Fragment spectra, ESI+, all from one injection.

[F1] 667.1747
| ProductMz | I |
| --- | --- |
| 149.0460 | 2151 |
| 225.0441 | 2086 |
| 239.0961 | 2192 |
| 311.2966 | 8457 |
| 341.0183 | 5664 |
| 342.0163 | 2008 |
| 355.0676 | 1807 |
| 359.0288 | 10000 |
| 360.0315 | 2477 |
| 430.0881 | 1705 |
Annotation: Reads as siloxane background ion. Eluted at 572 s.

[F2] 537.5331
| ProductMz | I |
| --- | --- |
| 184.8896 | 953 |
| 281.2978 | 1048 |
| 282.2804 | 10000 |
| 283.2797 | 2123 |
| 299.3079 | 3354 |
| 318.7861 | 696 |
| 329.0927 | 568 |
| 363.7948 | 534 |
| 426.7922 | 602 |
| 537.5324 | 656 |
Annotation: [M+H]+ of C34H68N2O2; a weak lead is N-[2-(hexadecanoylamino)ethyl]hexadecanamide, CCCCCCCCCCCCCCCC(=O)NCCNC(=O)CCCCCCCCCCCCCCC or something close to it. Eluted at 578 s.
Chance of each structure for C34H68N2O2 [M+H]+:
N-[2-(hexadecanoylamino)ethyl]hexadecanamide, CCCCCCCCCCCCCCCC(=O)NCCNC(=O)CCCCCCCCCCCCCCC 0.64
not listed 0.36
Assigned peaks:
537.5324 precursor
282.2804 C18H36NO+

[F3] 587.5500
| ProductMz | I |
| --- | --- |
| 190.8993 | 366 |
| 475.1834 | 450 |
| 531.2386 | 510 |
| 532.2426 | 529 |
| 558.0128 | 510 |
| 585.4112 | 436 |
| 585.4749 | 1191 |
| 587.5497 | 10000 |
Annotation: Ion formula C36H72N2NaO2+; adduct and structure open. Another ion of the same compound would help confirm this. Eluted at 594 s.

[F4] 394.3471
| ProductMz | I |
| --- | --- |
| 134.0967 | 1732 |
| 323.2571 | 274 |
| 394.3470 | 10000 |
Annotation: Tentatively DODPA, CC(C)(C)CC(C)(C)c1ccc(Nc2ccc(C(C)(C)CC(C)(C)C)cc2)cc1 (C28H43N, [M+H]+). Eluted at 597 s.
Chance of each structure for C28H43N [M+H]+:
DODPA, CC(C)(C)CC(C)(C)c1ccc(Nc2ccc(C(C)(C)CC(C)(C)C)cc2)cc1 0.53
CCCCCC(C)(C)c1ccc(Nc2ccc(C(C)(C)CCCCC)cc2)cc1 0.08
CCC(C)(C)C(C)(C)c1ccc(Nc2ccc(C(C)(C)C(C)(C)CC)cc2)cc1 0.06
not listed 0.33
Assigned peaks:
394.3470 precursor
134.0967 C9H12N+

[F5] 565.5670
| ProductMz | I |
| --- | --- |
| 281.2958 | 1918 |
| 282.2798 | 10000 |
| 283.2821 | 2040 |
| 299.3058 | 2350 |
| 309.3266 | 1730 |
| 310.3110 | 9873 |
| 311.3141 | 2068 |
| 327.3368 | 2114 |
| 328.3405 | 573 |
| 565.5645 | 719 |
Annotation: [M+H]+ of C36H72N2O2; probably N-[2-(hexadecanoylamino)ethyl]octadecanamide, CCCCCCCCCCCCCCCCCC(=O)NCCNC(=O)CCCCCCCCCCCCCCC or a near isomer. Eluted at 601 s.
Chance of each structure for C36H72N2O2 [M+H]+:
N-[2-(hexadecanoylamino)ethyl]octadecanamide, CCCCCCCCCCCCCCCCCC(=O)NCCNC(=O)CCCCCCCCCCCCCCC 0.73
not listed 0.27
Assigned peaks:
565.5645 precursor
327.3368 C20H43N2O+
310.3110 C20H40NO+
309.3266 C20H41N2+
299.3058 C18H39N2O+
282.2798 C18H36NO+
281.2958 C18H37N2+

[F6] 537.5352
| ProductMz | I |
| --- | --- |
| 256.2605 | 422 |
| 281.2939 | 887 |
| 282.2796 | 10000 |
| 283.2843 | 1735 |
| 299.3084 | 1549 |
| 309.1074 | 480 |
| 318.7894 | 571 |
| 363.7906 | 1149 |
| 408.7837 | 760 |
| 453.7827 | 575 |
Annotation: [M+H]+ of C34H68N2O2; a weak lead is N-[2-(hexadecanoylamino)ethyl]hexadecanamide, CCCCCCCCCCCCCCCC(=O)NCCNC(=O)CCCCCCCCCCCCCCC or something close to it. Class: Fatty Acyls. Eluted at 608 s.
Chance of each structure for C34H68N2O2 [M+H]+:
N-[2-(hexadecanoylamino)ethyl]hexadecanamide, CCCCCCCCCCCCCCCC(=O)NCCNC(=O)CCCCCCCCCCCCCCC 0.63
not listed 0.37
Assigned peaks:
282.2796 C18H36NO+

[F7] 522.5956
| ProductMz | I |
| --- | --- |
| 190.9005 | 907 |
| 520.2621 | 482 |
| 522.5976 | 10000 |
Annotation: Ion formula probably C36H76N+. This scan alone may not settle the call. Eluted at 610 s.

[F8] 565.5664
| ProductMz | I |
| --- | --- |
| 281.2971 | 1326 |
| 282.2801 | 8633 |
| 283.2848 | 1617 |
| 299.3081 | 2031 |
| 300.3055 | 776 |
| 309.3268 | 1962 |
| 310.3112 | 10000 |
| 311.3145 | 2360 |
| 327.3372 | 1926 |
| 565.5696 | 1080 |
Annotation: [M+H]+ of C36H72N2O2; probably N-[2-(hexadecanoylamino)ethyl]octadecanamide, CCCCCCCCCCCCCCCCCC(=O)NCCNC(=O)CCCCCCCCCCCCCCC or a near isomer. Eluted at 633 s.
Chance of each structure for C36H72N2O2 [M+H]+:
N-[2-(hexadecanoylamino)ethyl]octadecanamide, CCCCCCCCCCCCCCCCCC(=O)NCCNC(=O)CCCCCCCCCCCCCCC 0.73
not listed 0.27
Assigned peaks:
565.5696 precursor
327.3372 C20H43N2O+
310.3112 C20H40NO+
309.3268 C20H41N2+
282.2801 C18H36NO+

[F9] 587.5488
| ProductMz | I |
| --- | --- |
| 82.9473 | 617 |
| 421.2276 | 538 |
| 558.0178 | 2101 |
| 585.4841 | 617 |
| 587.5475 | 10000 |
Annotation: Ion formula C36H72N2NaO2+; adduct and structure open. Another ion of the same compound would help confirm this. Eluted at 633 s.

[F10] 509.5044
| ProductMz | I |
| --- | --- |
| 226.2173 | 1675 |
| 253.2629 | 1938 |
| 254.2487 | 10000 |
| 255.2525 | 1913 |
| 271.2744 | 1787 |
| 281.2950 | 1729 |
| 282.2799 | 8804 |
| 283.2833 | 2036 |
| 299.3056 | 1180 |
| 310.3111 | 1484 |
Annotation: [M+H]+ of C32H64N2O2; a weak lead is N-[2-(tetradecanoylamino)ethyl]hexadecanamide, CCCCCCCCCCCCCCCC(=O)NCCNC(=O)CCCCCCCCCCCCC or something close to it. Eluted at 642 s.
Chance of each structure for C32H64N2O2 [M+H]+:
N-[2-(tetradecanoylamino)ethyl]hexadecanamide, CCCCCCCCCCCCCCCC(=O)NCCNC(=O)CCCCCCCCCCCCC 0.50
not listed 0.50
Assigned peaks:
310.3111 C20H40NO+ (loss of C12H25NO)
299.3056 C18H39N2O+
282.2799 C18H36NO+
281.2950 C18H37N2+
271.2744 C16H35N2O+
254.2487 C16H32NO+
226.2173 C14H28NO+

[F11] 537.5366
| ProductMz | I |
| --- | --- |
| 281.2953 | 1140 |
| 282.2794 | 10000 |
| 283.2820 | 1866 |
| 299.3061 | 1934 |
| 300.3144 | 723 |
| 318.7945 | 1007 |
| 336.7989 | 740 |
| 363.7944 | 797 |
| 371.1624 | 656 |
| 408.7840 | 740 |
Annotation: [M+H]+ of C34H68N2O2; a weak lead is N-[2-(hexadecanoylamino)ethyl]hexadecanamide, CCCCCCCCCCCCCCCC(=O)NCCNC(=O)CCCCCCCCCCCCCCC or something close to it. Eluted at 643 s.
Chance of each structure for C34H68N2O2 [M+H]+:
N-[2-(hexadecanoylamino)ethyl]hexadecanamide, CCCCCCCCCCCCCCCC(=O)NCCNC(=O)CCCCCCCCCCCCCCC 0.65
not listed 0.35
Assigned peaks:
299.3061 C18H39N2O+
282.2794 C18H36NO+
281.2953 C18H37N2+

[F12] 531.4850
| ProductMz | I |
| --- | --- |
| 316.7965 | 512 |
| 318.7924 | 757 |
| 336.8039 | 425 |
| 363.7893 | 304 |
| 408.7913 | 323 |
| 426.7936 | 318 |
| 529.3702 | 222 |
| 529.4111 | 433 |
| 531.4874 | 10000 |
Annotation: Ion formula C32H64N2NaO2+; adduct and structure open. Another ion of the same compound would help confirm this. Eluted at 644 s.

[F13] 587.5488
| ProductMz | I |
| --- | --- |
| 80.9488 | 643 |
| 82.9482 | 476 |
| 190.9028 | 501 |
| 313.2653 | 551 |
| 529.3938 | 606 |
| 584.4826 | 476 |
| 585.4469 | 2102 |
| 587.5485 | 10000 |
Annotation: Reads as inorganic or metal-containing ion. This scan alone may not settle the call. Eluted at 663 s.

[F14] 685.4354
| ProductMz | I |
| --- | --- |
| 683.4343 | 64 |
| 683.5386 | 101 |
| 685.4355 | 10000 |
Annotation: Ion formula C42H63NaO4P+; adduct and structure open. Another ion of the same compound would help confirm this. Eluted at 677 s.

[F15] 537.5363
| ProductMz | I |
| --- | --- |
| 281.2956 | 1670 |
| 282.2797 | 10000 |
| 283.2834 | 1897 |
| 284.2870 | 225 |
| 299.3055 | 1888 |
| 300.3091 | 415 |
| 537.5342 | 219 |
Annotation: [M+H]+ of C34H68N2O2; a weak lead is N-[2-(hexadecanoylamino)ethyl]hexadecanamide, CCCCCCCCCCCCCCCC(=O)NCCNC(=O)CCCCCCCCCCCCCCC or something close to it. Class: Fatty Acyls. Eluted at 693 s.
Chance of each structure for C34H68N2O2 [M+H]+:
N-[2-(hexadecanoylamino)ethyl]hexadecanamide, CCCCCCCCCCCCCCCC(=O)NCCNC(=O)CCCCCCCCCCCCCCC 0.68
not listed 0.32
Assigned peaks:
537.5342 precursor
299.3055 C18H39N2O+
282.2797 C18H36NO+
281.2956 C18H37N2+

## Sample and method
Organism or sample type: Acinonyx jubatus
Acquired on: maXis
Treatment: beef-only diet
Material: feces
Method: C18 UHPLC, maXis Q-TOF, positive mode
Extract: 50% methanol
Title: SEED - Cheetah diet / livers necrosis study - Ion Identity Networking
